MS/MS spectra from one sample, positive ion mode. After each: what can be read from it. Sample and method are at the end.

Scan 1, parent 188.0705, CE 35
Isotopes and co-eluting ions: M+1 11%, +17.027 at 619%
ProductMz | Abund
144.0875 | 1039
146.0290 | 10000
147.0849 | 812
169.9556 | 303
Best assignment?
Best ion formula, uncertain: C11H10NO2+. Another ion of the same compound would help confirm this. Much of the strong signal is not assigned to this ion. tR 17.3 min.

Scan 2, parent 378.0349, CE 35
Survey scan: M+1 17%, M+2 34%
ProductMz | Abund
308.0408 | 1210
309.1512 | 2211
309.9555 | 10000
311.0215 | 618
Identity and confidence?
Likely inorganic or metal-containing ion. This scan alone may not settle the call. (p = 0.78). tR 17.3 min.

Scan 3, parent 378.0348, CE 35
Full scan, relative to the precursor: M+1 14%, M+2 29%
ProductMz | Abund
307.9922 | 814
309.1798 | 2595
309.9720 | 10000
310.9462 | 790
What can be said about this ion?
Likely inorganic or metal-containing ion. (p = 0.65). tR 17.4 min.

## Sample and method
Listed for the study as a whole: Jatropha curcas, blank sample
MS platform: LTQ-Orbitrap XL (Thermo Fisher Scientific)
Sample: organism: Jatropha curcas; dev stage: stage 1 (female flower-buds); tissue: fruit; isolate: KDRI2022_SE15_JC0001
Title: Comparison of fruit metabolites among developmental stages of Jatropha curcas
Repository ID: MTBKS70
